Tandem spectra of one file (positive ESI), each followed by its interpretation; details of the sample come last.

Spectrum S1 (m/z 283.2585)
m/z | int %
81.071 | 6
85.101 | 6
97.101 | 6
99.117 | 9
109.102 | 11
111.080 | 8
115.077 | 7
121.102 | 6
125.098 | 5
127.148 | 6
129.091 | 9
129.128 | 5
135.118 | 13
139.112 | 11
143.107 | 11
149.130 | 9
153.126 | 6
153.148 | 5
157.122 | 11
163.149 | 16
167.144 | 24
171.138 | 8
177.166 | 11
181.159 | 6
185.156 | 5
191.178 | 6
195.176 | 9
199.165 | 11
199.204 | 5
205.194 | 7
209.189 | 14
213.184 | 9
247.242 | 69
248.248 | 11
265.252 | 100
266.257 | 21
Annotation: Low-mass fragments fit 81.071 C6H9+. Retention 466 s.

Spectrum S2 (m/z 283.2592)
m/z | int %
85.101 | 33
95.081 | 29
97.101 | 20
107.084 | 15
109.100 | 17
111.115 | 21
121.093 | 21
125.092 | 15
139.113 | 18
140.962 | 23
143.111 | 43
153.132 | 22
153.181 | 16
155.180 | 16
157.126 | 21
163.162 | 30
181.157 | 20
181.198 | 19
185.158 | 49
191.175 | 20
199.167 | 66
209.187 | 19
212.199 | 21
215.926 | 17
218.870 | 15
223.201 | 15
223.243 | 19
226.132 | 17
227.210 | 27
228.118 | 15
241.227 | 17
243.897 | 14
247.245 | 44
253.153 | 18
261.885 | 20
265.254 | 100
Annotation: Ion formula C18H35O2+; adduct and structure open. A better scan would help confirm this. Some main peaks are unassigned, so the spectrum may be mixed. Retention 468 s.

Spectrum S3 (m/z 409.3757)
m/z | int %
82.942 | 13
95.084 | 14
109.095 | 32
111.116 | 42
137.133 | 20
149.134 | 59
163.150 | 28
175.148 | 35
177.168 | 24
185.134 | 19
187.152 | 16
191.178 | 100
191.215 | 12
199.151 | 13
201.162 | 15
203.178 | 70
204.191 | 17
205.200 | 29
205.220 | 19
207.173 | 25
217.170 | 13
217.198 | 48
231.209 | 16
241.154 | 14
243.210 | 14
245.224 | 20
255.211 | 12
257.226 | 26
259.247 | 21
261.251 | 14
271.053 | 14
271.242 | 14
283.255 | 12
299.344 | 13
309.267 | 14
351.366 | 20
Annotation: Low-mass fragments fit 137.133 C10H17+, 111.116 C8H15+. Retention 472 s.

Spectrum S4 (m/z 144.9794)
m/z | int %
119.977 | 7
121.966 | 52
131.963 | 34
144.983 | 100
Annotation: Likely inorganic or metal-containing ion. A better scan would help confirm this. Retention 473 s.

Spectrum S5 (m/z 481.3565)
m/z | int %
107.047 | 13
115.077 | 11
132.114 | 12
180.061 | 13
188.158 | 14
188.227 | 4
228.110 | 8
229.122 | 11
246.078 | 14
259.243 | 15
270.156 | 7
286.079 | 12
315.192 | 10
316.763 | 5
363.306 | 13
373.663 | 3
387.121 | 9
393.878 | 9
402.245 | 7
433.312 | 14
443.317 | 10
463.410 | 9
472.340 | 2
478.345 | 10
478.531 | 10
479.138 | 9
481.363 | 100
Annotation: Low-mass fragments fit 132.114 C5H14N3O+, 115.077 C6H11O2+. Retention 474 s.

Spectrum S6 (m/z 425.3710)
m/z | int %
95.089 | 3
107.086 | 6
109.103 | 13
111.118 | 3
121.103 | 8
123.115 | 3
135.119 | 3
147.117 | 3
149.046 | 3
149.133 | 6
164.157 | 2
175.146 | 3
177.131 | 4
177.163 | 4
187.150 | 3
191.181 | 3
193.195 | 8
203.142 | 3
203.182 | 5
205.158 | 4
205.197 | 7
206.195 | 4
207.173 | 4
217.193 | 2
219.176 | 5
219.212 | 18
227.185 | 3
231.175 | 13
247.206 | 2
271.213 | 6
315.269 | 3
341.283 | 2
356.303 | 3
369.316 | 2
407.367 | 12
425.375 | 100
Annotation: Low-mass fragments fit 149.133 C11H17+, 111.118 C8H15+, 109.103 C8H13+. Ranked ion formulas (unconfirmed): C25H49N2O3+ (82% of fragment height). Retention 486 s.

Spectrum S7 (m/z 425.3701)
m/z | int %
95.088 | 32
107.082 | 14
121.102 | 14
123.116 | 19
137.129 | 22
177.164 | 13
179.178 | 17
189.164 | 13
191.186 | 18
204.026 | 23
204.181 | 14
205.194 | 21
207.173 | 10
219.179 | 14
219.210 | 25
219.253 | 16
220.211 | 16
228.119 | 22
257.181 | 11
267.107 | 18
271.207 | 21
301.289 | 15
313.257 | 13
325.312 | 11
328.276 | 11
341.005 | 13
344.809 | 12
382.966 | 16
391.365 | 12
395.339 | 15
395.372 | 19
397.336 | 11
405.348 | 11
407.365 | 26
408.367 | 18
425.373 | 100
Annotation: Mass differences fit C2H4 to 397.336. Low-mass fragments fit 121.102 C9H13+. Retention 488 s.

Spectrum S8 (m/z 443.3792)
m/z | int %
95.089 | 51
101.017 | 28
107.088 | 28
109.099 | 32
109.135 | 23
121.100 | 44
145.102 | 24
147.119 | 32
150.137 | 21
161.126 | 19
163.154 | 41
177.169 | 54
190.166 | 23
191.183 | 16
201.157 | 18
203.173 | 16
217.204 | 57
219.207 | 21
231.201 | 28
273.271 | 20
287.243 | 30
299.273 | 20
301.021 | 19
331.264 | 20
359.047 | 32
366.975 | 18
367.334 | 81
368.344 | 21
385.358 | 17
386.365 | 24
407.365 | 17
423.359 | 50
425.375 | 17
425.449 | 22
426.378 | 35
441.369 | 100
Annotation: Mass differences fit C2H5NO2 to 368.344. Low-mass fragments fit 163.154 C6H19N4O+. Retention 490 s.

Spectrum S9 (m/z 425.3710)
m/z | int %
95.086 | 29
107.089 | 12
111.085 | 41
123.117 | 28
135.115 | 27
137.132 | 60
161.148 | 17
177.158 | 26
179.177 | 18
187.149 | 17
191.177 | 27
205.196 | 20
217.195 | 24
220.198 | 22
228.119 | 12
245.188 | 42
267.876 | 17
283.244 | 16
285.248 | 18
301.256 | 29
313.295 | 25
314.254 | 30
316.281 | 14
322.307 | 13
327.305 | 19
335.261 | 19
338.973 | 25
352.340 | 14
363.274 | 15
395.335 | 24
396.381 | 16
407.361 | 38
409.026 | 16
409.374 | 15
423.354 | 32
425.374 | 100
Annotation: Mass differences fit H2O to 407.361. Low-mass fragments fit 123.117 C9H15+, 95.086 C7H11+. Retention 491 s.

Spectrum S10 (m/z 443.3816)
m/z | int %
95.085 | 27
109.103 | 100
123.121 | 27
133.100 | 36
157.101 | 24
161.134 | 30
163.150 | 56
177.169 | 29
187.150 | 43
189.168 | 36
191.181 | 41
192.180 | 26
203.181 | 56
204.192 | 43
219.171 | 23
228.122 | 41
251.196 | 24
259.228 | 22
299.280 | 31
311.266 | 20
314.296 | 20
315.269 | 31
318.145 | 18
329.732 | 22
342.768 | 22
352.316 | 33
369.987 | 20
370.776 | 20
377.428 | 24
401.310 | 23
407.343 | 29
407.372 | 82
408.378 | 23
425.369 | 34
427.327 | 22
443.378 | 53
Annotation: Mass differences fit H2O to 425.369, C3H9NO2 to 352.316. Low-mass fragments fit 163.150 C12H19+, 109.103 C8H13+. Retention 493 s.

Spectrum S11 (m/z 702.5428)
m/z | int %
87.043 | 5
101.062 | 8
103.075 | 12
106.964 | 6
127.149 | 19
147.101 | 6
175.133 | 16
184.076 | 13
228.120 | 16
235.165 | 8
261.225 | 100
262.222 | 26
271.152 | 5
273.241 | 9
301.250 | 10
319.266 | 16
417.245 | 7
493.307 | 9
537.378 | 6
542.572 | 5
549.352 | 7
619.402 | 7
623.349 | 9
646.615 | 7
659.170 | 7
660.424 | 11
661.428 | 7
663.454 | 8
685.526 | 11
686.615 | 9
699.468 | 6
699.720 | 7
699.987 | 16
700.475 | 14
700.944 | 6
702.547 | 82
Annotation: Ion formula probably C39H77NO7P+. Some main peaks are unassigned, so the spectrum may be mixed. Retention 512 s.

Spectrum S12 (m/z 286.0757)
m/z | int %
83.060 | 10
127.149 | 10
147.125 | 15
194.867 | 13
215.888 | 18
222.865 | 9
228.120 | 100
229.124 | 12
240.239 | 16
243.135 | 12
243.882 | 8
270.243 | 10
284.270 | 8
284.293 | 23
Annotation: No confident match or formula. Retention 529 s.

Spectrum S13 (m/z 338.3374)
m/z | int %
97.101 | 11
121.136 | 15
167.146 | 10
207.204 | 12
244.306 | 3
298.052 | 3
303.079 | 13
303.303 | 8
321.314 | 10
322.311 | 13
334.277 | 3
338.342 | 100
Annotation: Ion formula probably C22H44NO+. A better scan would help confirm this. Retention 539 s.

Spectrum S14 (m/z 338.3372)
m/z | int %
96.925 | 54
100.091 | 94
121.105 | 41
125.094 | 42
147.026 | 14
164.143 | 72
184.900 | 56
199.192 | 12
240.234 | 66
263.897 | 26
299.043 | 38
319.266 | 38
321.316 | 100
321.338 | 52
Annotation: Ion formula probably C22H44NO+. A better scan would help confirm this. Retention 540 s.

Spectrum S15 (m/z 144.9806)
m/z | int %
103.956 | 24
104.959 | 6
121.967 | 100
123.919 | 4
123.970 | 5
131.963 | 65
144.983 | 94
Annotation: Likely inorganic or metal-containing ion. Retention 548 s.

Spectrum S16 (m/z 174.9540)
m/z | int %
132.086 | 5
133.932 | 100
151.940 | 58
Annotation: Likely inorganic or metal-containing ion. A better scan would help confirm this. Retention 567 s.

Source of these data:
Source: Homo sapiens
Instrument: maXis
Preparation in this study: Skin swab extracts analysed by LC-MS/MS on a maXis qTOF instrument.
Run details: material: skin swab extract
Project: skin swabs
